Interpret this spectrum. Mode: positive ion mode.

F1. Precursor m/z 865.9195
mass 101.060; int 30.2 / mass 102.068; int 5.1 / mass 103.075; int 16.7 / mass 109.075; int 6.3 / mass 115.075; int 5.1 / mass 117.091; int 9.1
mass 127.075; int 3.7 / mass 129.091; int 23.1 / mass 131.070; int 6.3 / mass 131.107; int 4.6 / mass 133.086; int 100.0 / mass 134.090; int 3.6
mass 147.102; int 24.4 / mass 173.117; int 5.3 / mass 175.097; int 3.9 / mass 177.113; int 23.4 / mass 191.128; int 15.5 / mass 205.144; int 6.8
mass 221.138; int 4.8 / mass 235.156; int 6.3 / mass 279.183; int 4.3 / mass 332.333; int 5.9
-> Low-mass fragments fit 173.117 C9H17O3+, 147.102 C7H15O3+, 131.070 C6H11O3+, 129.091 C7H13O2+, 117.091 C6H13O2+, 115.075 C6H11O2+, 109.075 C6H9N2+, 103.075 C5H11O2+, 101.060 C5H9O2+. No confident formula. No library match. Retention time: 585 s.

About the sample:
Source: Escherichia coli
Instrument: Orbitrap ID-X
Preparation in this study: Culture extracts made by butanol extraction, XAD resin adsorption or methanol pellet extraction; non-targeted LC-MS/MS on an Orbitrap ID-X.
Method: Orbitrap ID-X LC-MS/MS
Extract: XAD resin
Data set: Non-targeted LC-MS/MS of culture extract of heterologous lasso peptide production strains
